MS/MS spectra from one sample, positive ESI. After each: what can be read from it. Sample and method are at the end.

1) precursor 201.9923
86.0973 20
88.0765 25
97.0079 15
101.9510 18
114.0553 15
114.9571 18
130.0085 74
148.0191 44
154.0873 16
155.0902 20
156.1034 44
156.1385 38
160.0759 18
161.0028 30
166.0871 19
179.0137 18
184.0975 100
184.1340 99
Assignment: No confident formula. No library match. RT = 11.4 min

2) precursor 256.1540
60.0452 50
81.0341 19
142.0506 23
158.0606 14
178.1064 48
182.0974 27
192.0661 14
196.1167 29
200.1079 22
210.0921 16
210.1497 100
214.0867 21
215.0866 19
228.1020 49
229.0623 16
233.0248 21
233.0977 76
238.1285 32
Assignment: C13H22NO4+; most likely C13H21NO4 as [M+H]+. No structure assigned. RT = 11.5 min

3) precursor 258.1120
81.0344 12 = C5H5O+
96.0816 34 = C6H10N+
107.0495 19 = C7H7O+
109.0288 17 = C6H5O2+
126.0553 25 = C6H8NO2+
143.0585 38
159.0804 15 = C11H11O+ (C4H5NO2 lost)
164.1076 100
179.0945 19 = C10H13NO2+•
187.0755 33 = C12H11O2+ (C3H5NO lost)
188.0849 14 = C12H12O2+•
188.1075 17 = C12H14NO+ (C3H2O2 lost)
212.1286 33
216.1026 27 = C13H14NO2+ (C2H2O lost)
230.0825 19 = C13H12NO3+ (C2H4 lost)
230.1175 28
230.1575 34
258.1127 76 = C15H16NO3+ (precursor)
Assignment: Ion formula C15H16NO3+; adduct and structure open. Confidence 0.99. RT = 11.4 min

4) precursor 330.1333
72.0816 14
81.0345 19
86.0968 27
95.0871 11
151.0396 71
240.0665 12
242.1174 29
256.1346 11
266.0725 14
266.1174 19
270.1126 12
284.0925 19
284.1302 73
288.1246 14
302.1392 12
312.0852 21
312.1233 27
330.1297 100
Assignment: Precursor loses H2O to 312.1233, C2H2O to 288.1246, CH2O2 to 284.1302, C2H6O to 284.0925. Fragments with one fitting formula: 86.0968 C5H12N+, 81.0345 C5H5O+, 72.0816 C4H10N+. Possible markers: 86.0968 (leucine or isoleucine immonium). No confident formula. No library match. RT = 11.4 min

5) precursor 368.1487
81.0342 6 = C5H5O+
86.0972 14 = C5H12N+
116.0712 7 = C5H10NO2+
211.0760 7 = C14H11O2+
215.1195 9
221.2215 7
225.1608 9
257.0572 21
281.0827 8 = C17H13O4+ (C4H9NO lost)
281.1183 6 = C18H17O3+ (C3H5NO2 lost)
294.1521 6
308.1287 8 = C19H18NO3+ (C2H4O2 lost)
309.0753 8
322.1451 100 = C20H20NO3+ (CH2O2 lost)
323.0931 5 = C19H15O5+ (C2H7N lost)
323.1467 5
326.1404 9 = C19H20NO4+ (C2H2O lost)
368.1533 7 = C21H22NO5+ (precursor)
Assignment: Best ion formula, uncertain: C21H22NO5+. Confidence 0.89. RT = 11.3 min

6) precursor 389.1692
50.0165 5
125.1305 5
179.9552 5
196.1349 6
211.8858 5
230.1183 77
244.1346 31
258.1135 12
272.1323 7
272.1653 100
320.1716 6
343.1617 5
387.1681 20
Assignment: Formula candidates: C20H25N2O6+ (65% of fragment height). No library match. RT = 11.4 min

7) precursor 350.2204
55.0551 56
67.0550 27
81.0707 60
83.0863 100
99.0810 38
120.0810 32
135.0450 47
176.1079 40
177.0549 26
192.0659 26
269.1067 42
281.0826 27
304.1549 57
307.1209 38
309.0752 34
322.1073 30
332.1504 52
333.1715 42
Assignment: Fragments with one fitting formula: 120.0810 C8H10N+, 99.0810 C6H11O+, 83.0863 C6H11+, 81.0707 C6H9+, 67.0550 C5H7+, 55.0551 C4H7+. Possible markers: 120.0810 (phenylalanine immonium). No confident formula. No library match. RT = 11.4 min

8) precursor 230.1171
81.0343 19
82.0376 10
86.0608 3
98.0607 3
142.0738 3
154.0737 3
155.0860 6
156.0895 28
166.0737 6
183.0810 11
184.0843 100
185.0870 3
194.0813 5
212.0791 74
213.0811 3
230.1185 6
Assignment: Fragments with one fitting formula: 155.0860 C12H11+, 81.0343 C5H5O+. No confident formula. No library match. RT = 11.3 min

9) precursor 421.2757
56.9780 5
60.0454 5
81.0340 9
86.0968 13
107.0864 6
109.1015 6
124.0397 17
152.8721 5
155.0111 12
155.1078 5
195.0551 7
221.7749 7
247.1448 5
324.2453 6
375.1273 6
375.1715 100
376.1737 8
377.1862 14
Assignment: Fragments with one fitting formula: 124.0397 C6H6NO2+, 109.1015 C8H13+, 107.0864 C8H11+, 86.0968 C5H12N+, 81.0340 C5H5O+. No confident formula. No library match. RT = 11.4 min

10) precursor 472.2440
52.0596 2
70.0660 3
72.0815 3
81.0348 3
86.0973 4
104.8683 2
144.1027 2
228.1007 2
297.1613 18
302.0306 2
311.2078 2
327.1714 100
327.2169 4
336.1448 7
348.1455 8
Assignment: Formula candidates: C25H34N3O6+ (84% of fragment height). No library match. RT = 11.4 min

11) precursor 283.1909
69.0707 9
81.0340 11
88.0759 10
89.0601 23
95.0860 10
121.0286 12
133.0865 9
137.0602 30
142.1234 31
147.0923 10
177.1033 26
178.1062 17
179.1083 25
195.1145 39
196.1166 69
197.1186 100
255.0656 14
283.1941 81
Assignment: Fragments with one fitting formula: 147.0923 C9H11N2+, 133.0865 C6H13O3+, 95.0860 C7H11+, 89.0601 C4H9O2+, 88.0759 C4H10NO+, 81.0340 C5H5O+, 69.0707 C5H9+. Possible markers: 89.0601 (polyethylene glycol unit). No confident formula. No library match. RT = 11.4 min

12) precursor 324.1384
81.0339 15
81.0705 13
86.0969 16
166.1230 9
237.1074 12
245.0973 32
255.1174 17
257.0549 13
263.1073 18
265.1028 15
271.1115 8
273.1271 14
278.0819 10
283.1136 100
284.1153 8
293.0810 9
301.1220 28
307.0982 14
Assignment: Formula candidates: C23H18NO+ (51% of fragment height). Assuming C23H18NO+: main product ions: 283.1136 C21H15O+, 265.1028 C21H13+, 255.1174 C20H15+, 245.0973 C18H13O+, 81.0705 C6H9+, 81.0339 C5H5O+. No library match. RT = 11.5 min

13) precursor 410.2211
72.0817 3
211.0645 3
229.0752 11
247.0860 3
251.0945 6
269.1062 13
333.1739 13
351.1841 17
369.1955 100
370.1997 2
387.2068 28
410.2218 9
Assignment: Formula candidates: C18H36NO7S+ (68% of fragment height). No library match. RT = 11.4 min

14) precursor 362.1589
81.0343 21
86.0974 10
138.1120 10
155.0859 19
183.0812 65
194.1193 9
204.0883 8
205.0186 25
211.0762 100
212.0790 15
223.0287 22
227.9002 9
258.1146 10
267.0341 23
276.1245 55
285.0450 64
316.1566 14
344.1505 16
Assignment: Precursor loses H2O to 344.1505. Fragments with one fitting formula: 155.0859 C12H11+, 86.0974 C5H12N+, 81.0343 C5H5O+. No confident formula. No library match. RT = 11.3 min

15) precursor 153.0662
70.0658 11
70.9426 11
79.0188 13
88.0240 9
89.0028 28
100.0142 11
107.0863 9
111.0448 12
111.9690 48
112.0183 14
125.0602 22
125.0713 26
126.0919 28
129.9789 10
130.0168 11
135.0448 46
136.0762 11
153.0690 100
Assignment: Precursor loses CO to 125.0713. Fragments with one fitting formula: 125.0713 C6H9N2O+, 125.0602 C7H9O2+, 111.0448 C6H7O2+, 79.0188 C5H3O+, 70.0658 C4H8N+. Possible markers: 70.0658 (proline immonium). No confident formula. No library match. RT = 11.4 min

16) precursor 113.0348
67.0551 2
68.0503 7
69.0707 2
70.0296 27 = C3H4NO+ (HNCO lost)
70.0660 4
72.9380 3
79.0549 2
86.0607 2
89.0029 3
90.0015 6
95.0134 3
95.0241 2 = C4H3N2O+ (H2O lost)
95.0499 2
95.0610 2
96.0087 17 = C4H2NO2+ (NH3 lost)
96.0451 5
96.0816 3
113.0350 100 = C4H5N2O2+ (precursor)
Assignment: [M+H]+ of C4H4N2O2; best candidate, uncertain: Uracil, O=c1cc[nH]c(=O)[nH]1. Likely class: Diazines. Confidence 0.50. RT = 11.4 min.
Candidates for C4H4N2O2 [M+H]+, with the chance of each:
Uracil, O=c1cc[nH]c(=O)[nH]1 0.50
something else 0.50

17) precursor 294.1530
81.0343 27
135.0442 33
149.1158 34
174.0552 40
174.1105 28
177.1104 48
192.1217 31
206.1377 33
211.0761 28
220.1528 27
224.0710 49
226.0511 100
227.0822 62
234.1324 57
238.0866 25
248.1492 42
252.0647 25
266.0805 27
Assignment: Ion formula C15H21N2O4+; adduct and structure open. The selected precursor is its M+1 isotope peak. RT = 11.4 min

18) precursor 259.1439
81.0341 3
86.0971 6 = C5H12N+
136.9227 3
154.9316 4
177.1033 4
186.1287 4 = C13H16N+ (C2H3NO2 lost)
195.9591 10
213.1299 3
214.0872 5 = C13H12NO2+ (C2H7N lost)
214.1236 100 = C14H16NO+ (CH3NO lost)
217.0876 6
231.0652 6
231.1498 9 = C14H19N2O+ (CO lost)
237.0337 3
242.0804 4
242.1411 4
244.1208 5
259.1449 76 = C15H19N2O2+ (precursor)
Assignment: C15H19N2O2+; most likely C15H18N2O2 as [M+H]+. No structure assigned. Confidence 0.79. RT = 11.4 min

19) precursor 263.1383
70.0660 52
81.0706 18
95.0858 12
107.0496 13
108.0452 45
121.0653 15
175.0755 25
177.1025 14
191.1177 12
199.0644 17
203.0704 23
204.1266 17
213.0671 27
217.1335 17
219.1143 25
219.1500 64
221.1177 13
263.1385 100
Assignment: Precursor loses CO2 to 219.1500, CH2O2 to 217.1335. Formula candidates: C14H19N2O3+ (69% of fragment height). If right, neutral C14H18N2O3, [M+H]+. Assuming C14H19N2O3+: main product ions: 221.1177 C13H17O3+, 219.1500 C13H19N2O+, 219.1143 C12H15N2O2+, 203.0704 C12H11O3+, 177.1025 C10H13N2O+, 175.0755 C11H11O2+, 121.0653 C8H9O+, 108.0452 C6H6NO+, 107.0496 C7H7O+, 95.0858 C7H11+, 81.0706 C6H9+, 70.0660 C4H8N+. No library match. RT = 11.4 min

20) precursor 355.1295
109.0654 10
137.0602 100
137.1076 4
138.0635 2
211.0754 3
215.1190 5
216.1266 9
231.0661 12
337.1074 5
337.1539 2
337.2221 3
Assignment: Fragments with one fitting formula: 109.0654 C7H9O+. Formula candidates: C19H19N2O5+ (69% of fragment height). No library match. RT = 11.3 min

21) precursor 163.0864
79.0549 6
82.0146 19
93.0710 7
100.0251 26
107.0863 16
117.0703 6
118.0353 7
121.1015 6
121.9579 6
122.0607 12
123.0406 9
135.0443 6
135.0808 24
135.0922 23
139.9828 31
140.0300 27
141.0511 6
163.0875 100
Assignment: Best ion formula, uncertain: C9H11N2O+. RT = 11.3 min

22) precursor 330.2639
72.0816 13
81.0342 14 = C5H5O+
81.0705 13 = C6H9+
83.0862 15 = C6H11+
86.0971 28
99.0808 14 = C6H11O+
125.0965 16 = C8H13O+
137.1078 20
149.1335 11 = C11H17+
155.1074 26 = C9H15O2+
163.0765 12 = C10H11O2+
173.1174 25 = C9H17O3+
195.1384 21
241.0979 15
277.2169 18 = C18H29O2+ (2 H2O + NH3 lost)
283.1433 12
284.1494 100
313.2135 34
Assignment: Ion formula C18H36NO4+; adduct and structure open. Confidence 0.99. RT = 11.5 min

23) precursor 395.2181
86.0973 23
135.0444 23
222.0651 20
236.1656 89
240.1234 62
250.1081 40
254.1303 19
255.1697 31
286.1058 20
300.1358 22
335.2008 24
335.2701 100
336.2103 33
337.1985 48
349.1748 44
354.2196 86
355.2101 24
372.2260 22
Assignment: Fragments with one fitting formula: 86.0973 C5H12N+. Possible markers: 86.0973 (leucine or isoleucine immonium). No confident formula. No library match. RT = 11.4 min

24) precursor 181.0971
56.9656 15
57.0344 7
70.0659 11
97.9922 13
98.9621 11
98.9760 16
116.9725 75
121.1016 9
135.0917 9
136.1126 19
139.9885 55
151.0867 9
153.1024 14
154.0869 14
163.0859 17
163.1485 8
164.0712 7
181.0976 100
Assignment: Best ion formula, uncertain: C9H13N2O2+. This spectrum alone may not be enough to confirm it. RT = 11.4 min

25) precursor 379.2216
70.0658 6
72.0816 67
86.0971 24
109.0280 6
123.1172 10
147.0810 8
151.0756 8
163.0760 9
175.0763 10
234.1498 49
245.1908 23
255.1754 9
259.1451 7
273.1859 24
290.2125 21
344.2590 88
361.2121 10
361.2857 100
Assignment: Fragments with one fitting formula: 123.1172 C9H15+, 86.0971 C5H12N+, 72.0816 C4H10N+, 70.0658 C4H8N+. Possible markers: 86.0971 (leucine or isoleucine immonium). No confident formula. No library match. RT = 11.4 min

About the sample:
Source given for the study: cereal vinegar sediment (food)
MS platform: Q Exactive HF-X
This injection: material: cereal vinegar sediment; method: positive mode, HSS T3, Q Exactive HF-X; extract: 80% methanol
Project: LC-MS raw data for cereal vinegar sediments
